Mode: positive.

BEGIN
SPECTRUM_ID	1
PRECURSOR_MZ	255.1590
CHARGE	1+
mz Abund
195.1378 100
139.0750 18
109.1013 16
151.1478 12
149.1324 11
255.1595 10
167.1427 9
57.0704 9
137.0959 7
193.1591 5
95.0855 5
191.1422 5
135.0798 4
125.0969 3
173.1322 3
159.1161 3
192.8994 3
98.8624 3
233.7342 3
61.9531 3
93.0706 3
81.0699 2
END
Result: Ion C14H23O4+, likely [M+H]+ of C14H22O4; structure open. It comes off at 4.8 min.
Fragment ions: m/z 57.0704 C4H9+; m/z 95.0855 C7H11+; m/z 109.1013 C8H13+; m/z 137.0959 C9H13O+; m/z 139.0750 C8H11O2+; m/z 149.1324 C11H17+; m/z 151.1478 C11H19+; m/z 167.1427 C11H19O+; m/z 191.1422 C13H19O+; m/z 193.1591 C13H21O+; m/z 195.1378 C12H19O2+; m/z 255.1595 C14H23O4+ precursor

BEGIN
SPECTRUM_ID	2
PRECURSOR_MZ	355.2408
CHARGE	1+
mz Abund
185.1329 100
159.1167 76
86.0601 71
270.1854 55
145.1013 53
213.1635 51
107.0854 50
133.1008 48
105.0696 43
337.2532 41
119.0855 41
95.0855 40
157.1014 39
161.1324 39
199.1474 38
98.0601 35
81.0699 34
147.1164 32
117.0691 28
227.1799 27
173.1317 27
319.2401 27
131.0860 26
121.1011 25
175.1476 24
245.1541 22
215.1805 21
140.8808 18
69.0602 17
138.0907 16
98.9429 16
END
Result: Candidate ion formulas, none certain: C19H35N2O2S+ (score 0.40, explains 81%). Fragments with one fitting formula: 161.1324 C12H17+, 159.1167 C12H15+, 157.1014 C12H13+, 147.1164 C11H15+, 145.1013 C11H13+, 133.1008 C10H13+, 131.0860 C10H11+, 121.1011 C9H13+, 119.0855 C9H11+, 107.0854 C8H11+, 105.0696 C8H9+, 98.0601 C5H8NO+, 95.0855 C7H11+, 86.0601 C4H8NO+, 81.0699 C6H9+. It comes off at 4.8 min.

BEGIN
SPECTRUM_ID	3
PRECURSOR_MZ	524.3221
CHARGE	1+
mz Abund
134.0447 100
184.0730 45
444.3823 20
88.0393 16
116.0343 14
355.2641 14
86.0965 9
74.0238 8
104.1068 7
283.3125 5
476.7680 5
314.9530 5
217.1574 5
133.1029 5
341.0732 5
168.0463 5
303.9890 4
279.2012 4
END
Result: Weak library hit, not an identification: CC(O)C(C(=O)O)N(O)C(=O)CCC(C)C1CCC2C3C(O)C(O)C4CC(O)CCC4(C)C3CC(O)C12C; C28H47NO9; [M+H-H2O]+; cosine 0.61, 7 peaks. Candidate ion formulas, none certain: C28H46NO8+ (score 0.41, explains 60%). Fragments with one fitting formula: 116.0343 C4H6NO3+, 104.1068 C5H14NO+, 88.0393 C3H6NO2+, 86.0965 C5H12N+, 74.0238 C2H4NO2+. It comes off at 4.5 min.

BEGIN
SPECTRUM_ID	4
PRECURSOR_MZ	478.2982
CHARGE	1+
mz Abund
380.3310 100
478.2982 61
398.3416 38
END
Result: Best ion formula, uncertain: C27H44NO4S+. It comes off at 4.5 min.
Fragment ions: m/z 380.3310 C27H42N+; m/z 398.3416 C27H44NO+; m/z 478.2982 C27H44NO4S+ precursor

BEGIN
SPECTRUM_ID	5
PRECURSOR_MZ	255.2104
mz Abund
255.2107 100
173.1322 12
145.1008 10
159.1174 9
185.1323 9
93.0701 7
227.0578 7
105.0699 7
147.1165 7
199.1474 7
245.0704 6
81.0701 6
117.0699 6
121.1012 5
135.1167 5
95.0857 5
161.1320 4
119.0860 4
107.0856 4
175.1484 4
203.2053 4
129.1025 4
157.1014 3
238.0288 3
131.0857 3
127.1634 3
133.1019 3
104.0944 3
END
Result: Mass differences fit C4H8 to 199.1474. Fragments with one fitting formula: 173.1322 C13H17+, 161.1320 C12H17+, 157.1014 C12H13+, 147.1165 C11H15+, 145.1008 C11H13+, 135.1167 C10H15+, 131.0857 C10H11+, 121.1012 C9H13+, 119.0860 C9H11+, 117.0699 C9H9+, 107.0856 C8H11+, 105.0699 C8H9+, 95.0857 C7H11+, 93.0701 C7H9+, 81.0701 C6H9+. It comes off at 4.6 min.

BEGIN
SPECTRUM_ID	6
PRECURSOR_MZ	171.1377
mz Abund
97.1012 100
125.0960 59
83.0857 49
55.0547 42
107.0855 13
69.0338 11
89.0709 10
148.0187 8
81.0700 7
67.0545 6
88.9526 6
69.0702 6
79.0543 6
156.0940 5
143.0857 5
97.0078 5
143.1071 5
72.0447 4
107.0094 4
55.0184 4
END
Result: A weak lead: FA 8:1 ethyl ester, C10H18O2, [M+H]+. It comes off at 4.6 min.
Fragment ions: m/z 55.0547 C4H7+; m/z 67.0545 C5H7+; m/z 69.0338 C4H5O+; m/z 69.0702 C5H9+; m/z 79.0543 C6H7+; m/z 81.0700 C6H9+; m/z 83.0857 C6H11+; m/z 97.1012 C7H13+; m/z 107.0855 C8H11+; m/z 125.0960 C8H13O+; m/z 143.1071 C8H15O2+

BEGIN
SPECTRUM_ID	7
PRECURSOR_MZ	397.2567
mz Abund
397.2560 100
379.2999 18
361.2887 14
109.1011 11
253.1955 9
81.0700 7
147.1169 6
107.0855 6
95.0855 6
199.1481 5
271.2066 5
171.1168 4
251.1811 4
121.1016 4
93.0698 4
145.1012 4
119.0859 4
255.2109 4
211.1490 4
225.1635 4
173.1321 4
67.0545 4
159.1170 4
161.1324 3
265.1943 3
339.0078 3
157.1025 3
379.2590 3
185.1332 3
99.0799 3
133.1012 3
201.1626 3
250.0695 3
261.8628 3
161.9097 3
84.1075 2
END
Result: Best ion formula, uncertain: C22H37O6+. This ion alone may not settle the call. It comes off at 4.6 min.
Fragment ions: m/z 67.0545 C5H7+; m/z 81.0700 C6H9+; m/z 93.0698 C7H9+; m/z 95.0855 C7H11+; m/z 99.0799 C6H11O+; m/z 107.0855 C8H11+; m/z 109.1011 C8H13+; m/z 119.0859 C9H11+; m/z 121.1016 C9H13+; m/z 133.1012 C10H13+; m/z 145.1012 C11H13+; m/z 147.1169 C11H15+; m/z 159.1170 C12H15+; m/z 161.1324 C12H17+; m/z 171.1168 C13H15+; m/z 173.1321 C13H17+; m/z 185.1332 C14H17+; m/z 199.1481 C15H19+; m/z 211.1490 C16H19+; m/z 253.1955 C19H25+; m/z 255.2109 C19H27+; m/z 265.1943 C20H25+; m/z 397.2560 C22H37O6+ precursor

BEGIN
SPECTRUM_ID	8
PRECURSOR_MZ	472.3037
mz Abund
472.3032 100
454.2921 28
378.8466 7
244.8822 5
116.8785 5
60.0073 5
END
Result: Candidate ion formulas, none certain: C26H43NNaO5+ (score 0.13, explains 36%). Mass differences fit H2O to 454.2921. It comes off at 4.8 min.

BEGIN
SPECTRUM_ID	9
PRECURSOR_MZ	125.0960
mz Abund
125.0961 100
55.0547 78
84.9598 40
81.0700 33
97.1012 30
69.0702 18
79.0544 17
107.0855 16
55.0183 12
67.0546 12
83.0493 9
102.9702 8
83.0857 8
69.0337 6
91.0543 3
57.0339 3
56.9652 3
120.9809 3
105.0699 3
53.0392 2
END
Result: Ion C8H13O+, likely [M+H]+ of C8H12O; structure open. It comes off at 4.6 min.
Fragment ions: m/z 55.0183 C3H3O+; m/z 55.0547 C4H7+; m/z 67.0546 C5H7+; m/z 69.0337 C4H5O+; m/z 69.0702 C5H9+; m/z 79.0544 C6H7+; m/z 81.0700 C6H9+; m/z 83.0493 C5H7O+; m/z 83.0857 C6H11+; m/z 91.0543 C7H7+; m/z 97.1012 C7H13+; m/z 107.0855 C8H11+; m/z 125.0961 C8H13O+ precursor

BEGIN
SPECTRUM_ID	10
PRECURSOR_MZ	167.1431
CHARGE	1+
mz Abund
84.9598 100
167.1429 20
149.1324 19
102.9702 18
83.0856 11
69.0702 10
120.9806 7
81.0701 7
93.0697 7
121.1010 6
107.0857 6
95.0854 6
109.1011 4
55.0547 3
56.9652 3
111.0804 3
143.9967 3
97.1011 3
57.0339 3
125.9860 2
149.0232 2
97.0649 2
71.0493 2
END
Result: Ion formula C11H19O+; adduct and structure open. Some main peaks are unassigned, so the spectrum may be mixed. It comes off at 4.5 min.

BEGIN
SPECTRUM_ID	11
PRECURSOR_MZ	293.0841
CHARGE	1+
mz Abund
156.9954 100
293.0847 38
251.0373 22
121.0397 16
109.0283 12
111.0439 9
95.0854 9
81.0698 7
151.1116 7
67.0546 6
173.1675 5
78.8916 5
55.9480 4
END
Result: [M+H]+ of C15H16O4S, probably 4-((4-Isopropoxyphenyl)sulfonyl)phenol, CC(C)Oc1ccc(S(=O)(=O)c2ccc(O)cc2)cc1. It comes off at 5.1 min.
Fragment ions: m/z 67.0546 C5H7+; m/z 81.0698 C6H9+; m/z 95.0854 C7H11+; m/z 109.0283 C6H5O2+; m/z 111.0439 C6H7O2+; m/z 156.9954 C6H5O3S+ (piece *S(=O)(=O)c1ccc(O)cc1); m/z 251.0373 C12H11O4S+; m/z 293.0847 C15H17O4S+ precursor
Possible structures for C15H16O4S [M+H]+ (probability): 4-((4-Isopropoxyphenyl)sulfonyl)phenol, CC(C)Oc1ccc(S(=O)(=O)c2ccc(O)cc2)cc1, p=0.89; none of these, p=0.11

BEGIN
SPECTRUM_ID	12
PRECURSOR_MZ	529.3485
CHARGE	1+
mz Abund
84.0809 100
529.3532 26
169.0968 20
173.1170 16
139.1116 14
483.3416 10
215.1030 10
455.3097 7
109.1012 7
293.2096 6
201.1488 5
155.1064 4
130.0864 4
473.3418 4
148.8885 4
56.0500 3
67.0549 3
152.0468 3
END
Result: Candidate ion formulas, none certain: C27H49N2O8+ (score 0.85, explains 79%). The first would be C27H48N2O8 as [M+H]+. Assuming C27H49N2O8+: fragments: 483.3416 C26H47N2O6+, 215.1030 C9H15N2O4+, 201.1488 C11H21O3+, 173.1170 C9H17O3+, 169.0968 C8H13N2O2+, 155.1064 C9H15O2+, 139.1116 C9H15O+, 130.0864 C6H12NO2+, 109.1012 C8H13+, 84.0809 C5H10N+. It comes off at 4.9 min.

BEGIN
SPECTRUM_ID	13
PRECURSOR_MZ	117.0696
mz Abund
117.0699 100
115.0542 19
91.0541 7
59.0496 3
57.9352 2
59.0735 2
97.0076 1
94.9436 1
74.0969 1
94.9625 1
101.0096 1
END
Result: Ion formula C9H9+; adduct and structure open. It comes off at 4.4 min.

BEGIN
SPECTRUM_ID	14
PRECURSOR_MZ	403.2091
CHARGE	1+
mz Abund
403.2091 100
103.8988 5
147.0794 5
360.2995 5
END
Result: Best ion formula, uncertain: C21H32NaO6+. A better scan would help confirm this. It comes off at 4.7 min.

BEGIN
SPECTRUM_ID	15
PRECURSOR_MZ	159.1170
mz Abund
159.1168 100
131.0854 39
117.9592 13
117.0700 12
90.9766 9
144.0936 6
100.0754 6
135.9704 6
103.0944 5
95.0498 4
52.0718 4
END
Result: Ion formula C12H15+; adduct and structure open. A better scan would help confirm this. It comes off at 4.9 min.
Fragment ions: m/z 117.0700 C9H9+; m/z 131.0854 C10H11+; m/z 144.0936 C11H12+•; m/z 159.1168 C12H15+ precursor

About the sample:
Source given for the study: environmental samples
MS platform: Q Exactive
Preparation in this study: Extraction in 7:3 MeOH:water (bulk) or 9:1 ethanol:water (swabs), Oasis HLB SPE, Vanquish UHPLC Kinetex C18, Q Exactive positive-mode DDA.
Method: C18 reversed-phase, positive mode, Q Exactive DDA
Data set: Earth Microbiome Project - EMP500 - Metabolomics v2 - Q-Exactive
Repository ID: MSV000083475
